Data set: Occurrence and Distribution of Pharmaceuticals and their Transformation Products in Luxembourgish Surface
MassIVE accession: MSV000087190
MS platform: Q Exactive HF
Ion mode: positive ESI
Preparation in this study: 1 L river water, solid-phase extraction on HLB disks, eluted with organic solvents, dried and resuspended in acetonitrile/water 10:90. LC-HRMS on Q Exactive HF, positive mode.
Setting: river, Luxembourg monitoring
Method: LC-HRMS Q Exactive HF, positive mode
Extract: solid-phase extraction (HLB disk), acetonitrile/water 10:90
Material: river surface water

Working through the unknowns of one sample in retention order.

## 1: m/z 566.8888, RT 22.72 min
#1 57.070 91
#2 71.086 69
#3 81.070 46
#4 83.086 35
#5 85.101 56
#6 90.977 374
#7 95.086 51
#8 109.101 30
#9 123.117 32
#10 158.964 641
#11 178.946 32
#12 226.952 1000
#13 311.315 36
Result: Reads as inorganic or metal-containing ion.

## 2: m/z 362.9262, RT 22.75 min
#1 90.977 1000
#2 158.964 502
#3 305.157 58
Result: Probably not a sample metabolite as such: salt cluster ion, C5H5O10Na6+.

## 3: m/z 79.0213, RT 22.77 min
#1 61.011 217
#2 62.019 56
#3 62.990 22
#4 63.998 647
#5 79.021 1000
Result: C2H6OS, seen as [M+H]+; assigned to Dimethyl sulfoxide, C[S+](C)[O-].
Possible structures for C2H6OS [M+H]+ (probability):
- 0.90 Dimethyl sulfoxide, C[S+](C)[O-]
- 0.10 other
Peaks:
- 79.021 = C2H7OS+ (precursor)
- 61.011 = C2H5S+

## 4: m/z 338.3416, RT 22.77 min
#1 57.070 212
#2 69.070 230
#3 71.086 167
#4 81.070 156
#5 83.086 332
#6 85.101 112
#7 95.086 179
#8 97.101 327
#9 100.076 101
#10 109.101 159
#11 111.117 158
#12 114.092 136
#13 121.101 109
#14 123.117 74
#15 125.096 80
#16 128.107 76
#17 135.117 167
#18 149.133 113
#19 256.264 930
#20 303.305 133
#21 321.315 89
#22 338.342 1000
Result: Ion C22H44NO+, likely [M+H]+ of C22H43NO; structure open.
Peaks:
- 338.342 = C22H44NO+ (precursor)
- 321.315 = C22H41O+
- 303.305 = C22H39+
- 256.264 = C16H34NO+
- 149.133 = C11H17+
- 135.117 = C10H15+
- 128.107 = C7H14NO+
- 125.096 = C8H13O+
- 123.117 = C9H15+
- 121.101 = C9H13+
- 114.092 = C6H12NO+
- 111.117 = C8H15+
- 109.101 = C8H13+
- 100.076 = C5H10NO+
- 97.101 = C7H13+
- 95.086 = C7H11+
- 85.101 = C6H13+
- 83.086 = C6H11+
- 81.070 = C6H9+
- 71.086 = C5H11+
- 69.070 = C5H9+
- 57.070 = C4H9+

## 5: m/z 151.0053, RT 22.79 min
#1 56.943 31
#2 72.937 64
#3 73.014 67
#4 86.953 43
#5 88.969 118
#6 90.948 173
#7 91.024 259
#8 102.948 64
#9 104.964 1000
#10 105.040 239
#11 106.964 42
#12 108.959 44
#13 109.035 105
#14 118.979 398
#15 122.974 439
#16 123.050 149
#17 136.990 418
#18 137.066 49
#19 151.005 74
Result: Probably not a sample metabolite as such: iron adduct ion, FeC3H11O3+.

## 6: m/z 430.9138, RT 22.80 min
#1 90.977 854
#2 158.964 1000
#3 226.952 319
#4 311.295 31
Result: Probably not a sample metabolite as such: salt cluster ion, C6H6O12Na7+.

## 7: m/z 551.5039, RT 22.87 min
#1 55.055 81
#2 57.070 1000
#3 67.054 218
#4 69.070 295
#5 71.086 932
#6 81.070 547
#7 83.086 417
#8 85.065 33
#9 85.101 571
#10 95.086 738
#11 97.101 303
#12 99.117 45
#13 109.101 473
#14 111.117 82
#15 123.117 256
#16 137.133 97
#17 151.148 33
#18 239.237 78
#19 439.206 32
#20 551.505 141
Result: Best ion formula, uncertain: C35H67O4+.
Peaks:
- 551.505 = C35H67O4+ (precursor)
- 239.237 = C16H31O+
- 137.133 = C10H17+
- 123.117 = C9H15+
- 111.117 = C8H15+
- 109.101 = C8H13+
- 99.117 = C7H15+
- 97.101 = C7H13+
- 95.086 = C7H11+
- 85.101 = C6H13+
- 83.086 = C6H11+
- 81.070 = C6H9+
- 71.086 = C5H11+
- 69.070 = C5H9+
- 67.054 = C5H7+
- 57.070 = C4H9+
- 55.055 = C4H7+

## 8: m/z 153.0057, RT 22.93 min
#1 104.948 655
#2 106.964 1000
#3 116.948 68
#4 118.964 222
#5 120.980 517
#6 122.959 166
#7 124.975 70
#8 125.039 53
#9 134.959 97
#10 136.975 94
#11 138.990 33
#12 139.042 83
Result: Reads as inorganic or metal-containing ion.

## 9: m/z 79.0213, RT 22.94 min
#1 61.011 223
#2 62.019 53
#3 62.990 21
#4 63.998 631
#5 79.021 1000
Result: C2H6OS, seen as [M+H]+; assigned to Dimethyl sulfoxide, C[S+](C)[O-].
Possible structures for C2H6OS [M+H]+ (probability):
- 0.90 Dimethyl sulfoxide, C[S+](C)[O-]
- 0.10 other
Peaks:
- 79.021 = C2H7OS+ (precursor)
- 61.011 = C2H5S+

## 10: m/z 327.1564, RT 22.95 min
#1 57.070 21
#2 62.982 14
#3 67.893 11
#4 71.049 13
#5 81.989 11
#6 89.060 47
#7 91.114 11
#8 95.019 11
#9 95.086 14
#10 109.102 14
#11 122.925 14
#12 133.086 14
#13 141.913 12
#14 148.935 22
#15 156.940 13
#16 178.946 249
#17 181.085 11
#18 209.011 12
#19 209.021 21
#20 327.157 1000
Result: Best ion formula, uncertain: C18H24NaO4+. A better scan would help confirm this.

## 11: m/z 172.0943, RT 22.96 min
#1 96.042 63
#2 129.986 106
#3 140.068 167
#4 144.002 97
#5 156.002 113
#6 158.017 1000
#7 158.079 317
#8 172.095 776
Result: Probably not a sample metabolite as such: magnesium adduct ion, MgC7H16O3+.

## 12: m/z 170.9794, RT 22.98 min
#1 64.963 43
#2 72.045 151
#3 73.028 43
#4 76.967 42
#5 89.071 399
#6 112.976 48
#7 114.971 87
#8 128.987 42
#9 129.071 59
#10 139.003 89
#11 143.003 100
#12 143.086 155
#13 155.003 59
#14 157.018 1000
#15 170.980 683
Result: Formula: undetermined. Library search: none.

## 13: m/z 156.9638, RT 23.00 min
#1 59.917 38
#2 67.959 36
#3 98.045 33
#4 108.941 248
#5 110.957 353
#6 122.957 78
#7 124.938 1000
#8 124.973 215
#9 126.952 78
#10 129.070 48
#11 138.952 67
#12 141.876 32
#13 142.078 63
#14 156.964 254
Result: Reads as inorganic or metal-containing ion.

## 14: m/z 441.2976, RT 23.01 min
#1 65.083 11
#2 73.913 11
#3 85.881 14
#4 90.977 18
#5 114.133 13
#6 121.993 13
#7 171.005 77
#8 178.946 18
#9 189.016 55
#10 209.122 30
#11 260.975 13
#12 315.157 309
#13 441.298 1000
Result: Ion C26H42NaO4+, likely [M+Na]+ of C26H42O4; structure open. A better scan would help confirm this.
Possible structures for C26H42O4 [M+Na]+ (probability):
- 0.31 Diisononyl phthalate, CC(C)CCCCCCOC(=O)c1ccccc1C(=O)OCCCCCCC(C)C
- 0.04 Bis(3,5,5-trimethylhexyl) phthalate, CC(CCOC(=O)c1ccccc1C(=O)OCCC(C)CC(C)(C)C)CC(C)(C)C
- 0.03 bis(2-ethylheptyl) benzene-1,2-dicarboxylate, CCCCCC(CC)COC(=O)c1ccccc1C(=O)OCC(CC)CCCCC
- 0.62 other
Peaks:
- 441.298 = C26H42NaO4+ (precursor)
- 315.157 = C17H24NaO4+
- 189.016 = C8H6NaO4+

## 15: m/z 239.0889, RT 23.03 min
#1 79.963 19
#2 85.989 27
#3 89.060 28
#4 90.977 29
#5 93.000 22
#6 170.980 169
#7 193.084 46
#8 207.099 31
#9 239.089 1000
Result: Losses from the precursor: CH2O2 to 193.084. By mass alone: 89.060 C4H9O2+. Formula: undetermined. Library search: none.

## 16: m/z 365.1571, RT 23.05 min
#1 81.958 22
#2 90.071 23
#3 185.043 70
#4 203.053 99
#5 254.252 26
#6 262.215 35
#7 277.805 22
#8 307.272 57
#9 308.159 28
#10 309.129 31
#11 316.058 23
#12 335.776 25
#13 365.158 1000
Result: Best ion formula, uncertain: C17H26NaO7+.

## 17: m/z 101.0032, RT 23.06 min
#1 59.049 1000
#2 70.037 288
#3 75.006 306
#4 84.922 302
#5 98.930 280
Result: Best ion formula, uncertain: C2H6NaOS+. This ion alone may not settle the call.

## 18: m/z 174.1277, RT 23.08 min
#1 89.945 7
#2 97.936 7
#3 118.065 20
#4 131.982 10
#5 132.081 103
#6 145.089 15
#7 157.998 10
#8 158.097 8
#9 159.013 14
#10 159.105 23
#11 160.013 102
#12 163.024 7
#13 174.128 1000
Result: Tentatively 2,2,4-Trimethyl-1,2-dihydroquinoline, CC1=CC(C)(C)Nc2ccccc21 (C12H15N, [M+H]+).
Possible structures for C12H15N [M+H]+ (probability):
- 0.67 2,2,4-Trimethyl-1,2-dihydroquinoline, CC1=CC(C)(C)Nc2ccccc21
- 0.33 other
Peaks:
- 174.128 = C12H16N+ (precursor)
- 159.105 = C11H13N+•
- 158.097 = C11H12N+
- 145.089 = C10H11N+•
- 132.081 = C9H10N+
- 118.065 = C8H8N+

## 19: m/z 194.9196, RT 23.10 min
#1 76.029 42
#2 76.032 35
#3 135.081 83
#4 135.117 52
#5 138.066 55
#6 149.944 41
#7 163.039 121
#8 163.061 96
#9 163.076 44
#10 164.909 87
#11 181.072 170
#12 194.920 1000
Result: Losses from the precursor: CH2O to 164.909. Formula: undetermined. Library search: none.

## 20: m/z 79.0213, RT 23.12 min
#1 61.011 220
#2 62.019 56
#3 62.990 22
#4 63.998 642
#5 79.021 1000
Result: C2H6OS, seen as [M+H]+; assigned to Dimethyl sulfoxide, C[S+](C)[O-].
Possible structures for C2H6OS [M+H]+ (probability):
- 0.90 Dimethyl sulfoxide, C[S+](C)[O-]
- 0.10 other
Peaks:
- 79.021 = C2H7OS+ (precursor)
- 61.011 = C2H5S+

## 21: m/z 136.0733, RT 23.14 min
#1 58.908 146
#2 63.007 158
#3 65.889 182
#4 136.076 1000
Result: Best ion formula, uncertain: C6H11NNaO+.

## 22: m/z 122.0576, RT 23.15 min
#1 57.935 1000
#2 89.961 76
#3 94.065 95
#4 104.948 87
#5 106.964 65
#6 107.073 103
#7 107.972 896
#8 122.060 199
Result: Reads as inorganic or metal-containing ion.
